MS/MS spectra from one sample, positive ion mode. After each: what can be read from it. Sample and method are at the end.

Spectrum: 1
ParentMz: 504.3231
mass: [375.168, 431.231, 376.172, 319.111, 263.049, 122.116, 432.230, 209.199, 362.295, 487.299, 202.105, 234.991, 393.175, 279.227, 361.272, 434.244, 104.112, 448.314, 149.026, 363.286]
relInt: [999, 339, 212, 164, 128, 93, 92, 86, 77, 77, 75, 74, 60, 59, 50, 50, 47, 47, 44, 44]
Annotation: Tentatively CC(C)(C)c1cc2c(c(C(C)(C)C)c1)OP(=O)(O)Oc1c(cc(C(C)(C)C)cc1C(C)(C)C)C2 (C29H43O4P, [M+NH4]+). (p = 0.58). Retention time: 492 s.
Possible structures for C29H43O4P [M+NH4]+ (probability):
  0.58 CC(C)(C)c1cc2c(c(C(C)(C)C)c1)OP(=O)(O)Oc1c(cc(C(C)(C)C)cc1C(C)(C)C)C2
  0.42 something else
Peaks:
  m/z 319.111 C17H20O4P+
  m/z 375.168 C21H28O4P+
  m/z 431.231 C25H36O4P+ loss of C4H11N
  m/z 432.230 C24H35NO4P+ loss of C5H12
  m/z 434.244 C24H37NO4P+ loss of C5H10
  m/z 487.299 C29H44O4P+ loss of NH3

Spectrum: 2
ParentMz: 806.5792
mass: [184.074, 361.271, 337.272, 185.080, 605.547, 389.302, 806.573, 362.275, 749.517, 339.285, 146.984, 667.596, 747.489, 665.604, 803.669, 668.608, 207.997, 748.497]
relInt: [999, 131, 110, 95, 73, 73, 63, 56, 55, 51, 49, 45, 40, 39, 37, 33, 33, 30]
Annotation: Tentative composition C45H86KNO6P+. This ion alone may not settle the call. (p = 0.66). Retention time: 487 s.
Peaks:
  m/z 337.272 C21H37O3+
  m/z 339.285 C21H39O3+
  m/z 361.271 C23H37O3+
  m/z 389.302 C25H41O3+
  m/z 749.517 C42H79KO6P+ loss of C3H7N
  m/z 806.573 precursor

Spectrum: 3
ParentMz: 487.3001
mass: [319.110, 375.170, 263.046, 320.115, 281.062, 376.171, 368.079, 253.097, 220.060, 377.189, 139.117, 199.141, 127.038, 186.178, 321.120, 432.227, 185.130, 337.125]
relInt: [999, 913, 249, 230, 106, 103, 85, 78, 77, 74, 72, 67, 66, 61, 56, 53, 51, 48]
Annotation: Tentatively CC(C)(C)c1cc2c(c(C(C)(C)C)c1)OP(=O)(O)Oc1c(cc(C(C)(C)C)cc1C(C)(C)C)C2 (C29H43O4P, [M+H]+). (p = 0.54). Retention time: 494 s.
Possible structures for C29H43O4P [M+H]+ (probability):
  0.54 CC(C)(C)c1cc2c(c(C(C)(C)C)c1)OP(=O)(O)Oc1c(cc(C(C)(C)C)cc1C(C)(C)C)C2
  0.46 something else
Peaks:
  m/z 253.097 C13H18O3P+
  m/z 263.046 C13H12O4P+
  m/z 319.110 C17H20O4P+
  m/z 375.170 C21H28O4P+
  m/z 377.189 C21H30O4P+

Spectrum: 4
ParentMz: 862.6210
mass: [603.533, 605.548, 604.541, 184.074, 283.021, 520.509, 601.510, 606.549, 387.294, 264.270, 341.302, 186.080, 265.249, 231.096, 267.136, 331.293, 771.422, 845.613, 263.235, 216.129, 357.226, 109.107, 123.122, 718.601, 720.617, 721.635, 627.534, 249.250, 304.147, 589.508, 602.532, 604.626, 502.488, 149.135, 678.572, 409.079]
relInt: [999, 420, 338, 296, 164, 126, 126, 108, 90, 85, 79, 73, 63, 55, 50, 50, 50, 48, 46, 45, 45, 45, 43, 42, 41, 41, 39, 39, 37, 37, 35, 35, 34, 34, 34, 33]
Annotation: A weak lead: Hex2Cer 34:1;O2, C46H87NO13, [M+H]+. This scan alone may not settle the call. (p = 0.69). Retention time: 484 s.
Peaks:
  m/z 263.235 C18H31O+
  m/z 264.270 C18H34N+
  m/z 267.136 C18H19O2+
  m/z 341.302 C21H41O3+
  m/z 357.226 C19H33O6+
  m/z 520.509 C34H66NO2+
  m/z 603.533 C39H71O4+
  m/z 605.548 C39H73O4+
  m/z 718.601 C44H80NO6+
  m/z 720.617 C44H82NO6+
  m/z 721.635 C45H85O6+

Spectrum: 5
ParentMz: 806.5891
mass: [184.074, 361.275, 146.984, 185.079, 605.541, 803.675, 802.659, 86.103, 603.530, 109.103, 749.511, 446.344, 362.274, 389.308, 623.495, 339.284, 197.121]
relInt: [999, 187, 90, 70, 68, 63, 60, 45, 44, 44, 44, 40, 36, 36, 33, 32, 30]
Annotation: Likely the lipid PC 35:1;O2 (C43H84NO10P, [M+H]+). (p = 0.71). Retention time: 494 s.
Peaks:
  m/z 146.984 C4H4O4P+
  m/z 361.275 C23H37O3+
  m/z 446.344 C24H48NO6+
  m/z 603.530 C39H71O4+

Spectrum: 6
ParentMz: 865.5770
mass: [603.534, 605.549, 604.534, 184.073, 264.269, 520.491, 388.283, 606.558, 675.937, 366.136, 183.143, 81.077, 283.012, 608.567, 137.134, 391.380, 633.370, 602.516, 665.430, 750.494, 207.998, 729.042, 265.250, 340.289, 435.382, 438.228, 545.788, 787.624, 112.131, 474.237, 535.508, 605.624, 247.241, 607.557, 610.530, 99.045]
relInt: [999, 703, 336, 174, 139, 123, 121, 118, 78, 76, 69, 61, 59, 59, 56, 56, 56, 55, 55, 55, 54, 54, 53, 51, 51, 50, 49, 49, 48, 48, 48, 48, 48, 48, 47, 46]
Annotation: Likely the lipid PI 36:1 (C45H85O13P, [M+H]+). (p = 0.75). Retention time: 484 s.
Peaks:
  m/z 99.045 C5H7O2+
  m/z 247.241 C18H31+
  m/z 265.250 C18H33O+
  m/z 435.382 C28H51O3+
  m/z 535.508 C35H67O3+
  m/z 603.534 C39H71O4+
  m/z 605.549 C39H73O4+
  m/z 605.624 C41H81O2+
  m/z 633.370 C32H58O10P+

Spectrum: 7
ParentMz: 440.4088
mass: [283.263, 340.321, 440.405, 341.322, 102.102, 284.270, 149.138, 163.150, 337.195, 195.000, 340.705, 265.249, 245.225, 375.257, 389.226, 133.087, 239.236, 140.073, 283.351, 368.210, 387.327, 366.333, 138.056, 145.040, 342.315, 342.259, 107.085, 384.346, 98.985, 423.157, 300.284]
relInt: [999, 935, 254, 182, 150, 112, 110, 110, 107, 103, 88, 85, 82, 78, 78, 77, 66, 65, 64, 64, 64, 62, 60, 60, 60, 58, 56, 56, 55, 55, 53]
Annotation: Tentative composition C27H54NO3+. (p = 0.72). Retention time: 478 s.
Peaks:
  m/z 107.085 C8H11+
  m/z 239.236 C16H31O+
  m/z 283.263 C18H35O2+
  m/z 340.321 C21H42NO2+
  m/z 342.315 C24H40N+ loss of C3H14O3
  m/z 366.333 C23H44NO2+ loss of C4H10O
  m/z 384.346 C23H46NO3+ loss of C4H8
  m/z 440.405 precursor

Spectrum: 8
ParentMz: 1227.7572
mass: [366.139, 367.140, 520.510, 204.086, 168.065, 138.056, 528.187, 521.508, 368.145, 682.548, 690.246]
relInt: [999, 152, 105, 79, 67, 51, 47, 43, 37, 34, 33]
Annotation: [M+H]+ of C60H110N2O23; a weak lead is CCCCCCCCCCCCCC=CC(O)C(COC1OC(CO)C(OC2OC(CO)C(OC3OC(CO)C(O)C(O)C3NC(C)=O)C(OC3OC(CO)C(O)C(O)C3O)C2O)C(O)C1O)NC(=O)CCCCCCCCCCCCCCC or something close to it. (p = 0.52). Retention time: 489 s.
Peaks:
  m/z 138.056 C7H8NO2+
  m/z 168.065 C8H10NO3+
  m/z 204.086 C8H14NO5+
  m/z 366.139 C14H24NO10+

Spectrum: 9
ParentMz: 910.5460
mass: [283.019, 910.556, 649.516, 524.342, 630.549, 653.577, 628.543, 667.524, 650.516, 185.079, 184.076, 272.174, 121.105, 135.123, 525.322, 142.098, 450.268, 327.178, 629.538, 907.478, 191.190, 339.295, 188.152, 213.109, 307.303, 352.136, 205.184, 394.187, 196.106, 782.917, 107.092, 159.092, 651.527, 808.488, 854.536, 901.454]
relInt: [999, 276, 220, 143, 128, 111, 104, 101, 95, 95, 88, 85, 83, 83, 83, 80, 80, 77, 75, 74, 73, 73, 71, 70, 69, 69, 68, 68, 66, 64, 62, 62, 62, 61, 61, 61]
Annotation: A weak lead: PI 38:4, C47H83O13P, [M+Na]+. What was isolated is the M+1 isotope of that ion. (p = 0.66). Retention time: 472 s.

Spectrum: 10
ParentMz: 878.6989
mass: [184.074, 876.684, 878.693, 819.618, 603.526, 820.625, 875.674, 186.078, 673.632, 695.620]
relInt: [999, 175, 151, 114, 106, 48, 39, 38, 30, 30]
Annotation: C52H97NO7P+; most likely C52H96NO7P as [M+H]+. No structure assigned. (p = 0.80). Retention time: 505 s.
Peaks:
  m/z 819.618 C49H88O7P+ loss of C3H9N
  m/z 820.625 C48H87NO7P+ loss of C4H10
  m/z 878.693 precursor

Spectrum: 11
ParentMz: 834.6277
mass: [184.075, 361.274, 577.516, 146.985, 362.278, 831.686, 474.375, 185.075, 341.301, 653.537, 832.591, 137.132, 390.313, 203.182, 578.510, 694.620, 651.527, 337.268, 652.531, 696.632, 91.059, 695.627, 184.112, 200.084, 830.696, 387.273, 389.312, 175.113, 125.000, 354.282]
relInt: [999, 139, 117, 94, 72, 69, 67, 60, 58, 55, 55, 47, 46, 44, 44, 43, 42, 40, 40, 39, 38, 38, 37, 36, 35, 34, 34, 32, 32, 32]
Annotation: Tentative composition C49H89NO7P+. Retention time: 498 s.
Peaks:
  m/z 137.132 C10H17+
  m/z 146.985 C4H4O4P+
  m/z 341.301 C21H41O3+
  m/z 361.274 C23H37O3+
  m/z 362.278 C19H41NO3P+
  m/z 577.516 C37H69O4+
  m/z 694.620 C43H85NO3P+

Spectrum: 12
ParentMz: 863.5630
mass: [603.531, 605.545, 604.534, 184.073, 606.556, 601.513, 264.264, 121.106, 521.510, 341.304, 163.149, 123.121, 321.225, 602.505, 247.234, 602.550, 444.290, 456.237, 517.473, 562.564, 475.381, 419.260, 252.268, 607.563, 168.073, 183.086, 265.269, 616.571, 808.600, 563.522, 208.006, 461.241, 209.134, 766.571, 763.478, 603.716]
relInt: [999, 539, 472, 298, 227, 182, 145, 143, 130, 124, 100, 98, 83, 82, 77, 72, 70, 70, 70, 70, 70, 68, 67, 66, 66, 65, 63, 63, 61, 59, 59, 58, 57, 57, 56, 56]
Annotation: C45H84O13P+; most likely C45H83O13P as [M+H]+. No structure assigned. Class: Glycerophospholipids. (p = 0.75). Retention time: 471 s.
Peaks:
  m/z 163.149 C12H19+
  m/z 183.086 C6H15O6+
  m/z 321.225 C16H33O6+
  m/z 341.304 C21H41O3+
  m/z 475.381 C30H51O4+
  m/z 517.473 C31H66O3P+
  m/z 521.510 C38H65+
  m/z 603.531 C39H71O4+
  m/z 607.563 C39H75O4+
  m/z 763.478 C39H72O12P+

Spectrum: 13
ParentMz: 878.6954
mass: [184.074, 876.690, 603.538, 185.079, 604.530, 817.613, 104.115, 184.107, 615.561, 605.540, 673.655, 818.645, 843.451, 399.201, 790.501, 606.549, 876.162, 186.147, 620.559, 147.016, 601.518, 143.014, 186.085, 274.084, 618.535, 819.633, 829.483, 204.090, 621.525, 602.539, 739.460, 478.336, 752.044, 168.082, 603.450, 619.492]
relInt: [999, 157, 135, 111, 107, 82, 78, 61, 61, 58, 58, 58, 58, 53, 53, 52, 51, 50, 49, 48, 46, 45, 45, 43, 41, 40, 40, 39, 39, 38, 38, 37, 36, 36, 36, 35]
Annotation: C52H97NO7P+; most likely C52H96NO7P as [M+H]+. No structure assigned. (p = 0.75). Retention time: 472 s.
Peaks:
  m/z 601.518 C39H69O4+
  m/z 603.538 C39H71O4+
  m/z 604.530 C38H70NO4+
  m/z 620.559 C39H74NO4+
  m/z 673.655 C42H90O3P+
  m/z 818.645 C49H89NO6P+ loss of C3H8O

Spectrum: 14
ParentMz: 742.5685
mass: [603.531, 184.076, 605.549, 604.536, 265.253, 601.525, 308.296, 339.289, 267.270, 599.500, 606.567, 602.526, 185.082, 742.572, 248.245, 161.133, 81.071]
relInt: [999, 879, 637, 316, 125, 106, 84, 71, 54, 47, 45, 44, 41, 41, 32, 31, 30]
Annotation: C42H81NO7P+; most likely C42H80NO7P as [M+H]+. No structure assigned. Class: Glycerophospholipids. This scan alone may not settle the call. (p = 0.81). Retention time: 477 s.
Peaks:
  m/z 265.253 C18H33O+
  m/z 308.296 C20H38NO+
  m/z 339.289 C21H39O3+
  m/z 599.500 C39H67O4+
  m/z 603.531 C39H71O4+
  m/z 605.549 C39H73O4+
  m/z 742.572 precursor

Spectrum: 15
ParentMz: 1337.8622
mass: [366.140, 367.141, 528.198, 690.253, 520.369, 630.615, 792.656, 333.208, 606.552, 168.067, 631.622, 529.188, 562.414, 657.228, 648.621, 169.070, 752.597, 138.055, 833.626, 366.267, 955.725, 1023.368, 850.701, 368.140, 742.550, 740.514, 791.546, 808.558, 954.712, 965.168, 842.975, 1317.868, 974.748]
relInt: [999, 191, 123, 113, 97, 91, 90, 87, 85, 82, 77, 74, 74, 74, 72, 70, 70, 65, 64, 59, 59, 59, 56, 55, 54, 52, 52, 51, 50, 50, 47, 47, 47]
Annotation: Tentative composition C68H125N2O23+. Class: Sphingolipids. (p = 0.69). Retention time: 472 s.
Possible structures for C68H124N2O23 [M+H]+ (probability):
  0.10 GA1 d18:1/24:1, CCCCCCCCC=CCCCCCCCCCCCCCC(=O)NC(COC1OC(CO)C(OC2OC(CO)C(OC3OC(CO)C(O)C(OC4OC(CO)C(O)C(O)C4O)C3NC(C)=O)C(O)C2O)C(O)C1O)C(O)C=CCCCCCCCCCCCCC
  0.07 Gb4Cer d18:1/24:1, CCCCCCCCC=CCCCCCCCCCCCCCC(=O)NC(COC1OC(CO)C(OC2OC(CO)C(OC3OC(CO)C(O)C(OC4OC(CO)C(O)C(O)C4NC(C)=O)C3O)C(O)C2O)C(O)C1O)C(O)C=CCCCCCCCCCCCCC
  0.07 GA1 d20:0/22:2, CCCCCC=CCC=CCCCCCCCCCCCC(=O)NC(COC1OC(CO)C(OC2OC(CO)C(OC3OC(CO)C(O)C(OC4OC(CO)C(O)C(O)C4O)C3NC(C)=O)C(O)C2O)C(O)C1O)C(O)CCCCCCCCCCCCCCCCC
  0.03 GA1 d20:1/22:1, CCCCCCCCC=CCCCCCCCCCCCC(=O)NC(COC1OC(CO)C(OC2OC(CO)C(OC3OC(CO)C(O)C(OC4OC(CO)C(O)C(O)C4O)C3NC(C)=O)C(O)C2O)C(O)C1O)C(O)C=CCCCCCCCCCCCCCCC
  0.73 something else
Peaks:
  m/z 138.055 C7H8NO2+
  m/z 168.067 C8H10NO3+
  m/z 169.070 C5H13O6+
  m/z 366.140 C14H24NO10+
  m/z 954.712 C50H100NO15+
  m/z 974.748 C54H104NO13+

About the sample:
Organism: Homo sapiens
MS platform: maXis
Preparation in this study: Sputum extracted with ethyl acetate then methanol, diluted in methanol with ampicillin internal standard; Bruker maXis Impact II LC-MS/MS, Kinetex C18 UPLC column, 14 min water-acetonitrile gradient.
This injection: material: sputum; method: Bruker maXis Impact II, C18 reversed-phase LC-MS/MS; clinical group: cystic fibrosis; extract: ethyl acetate and methanol
Dataset: Longitudinal CF Sputum Samples
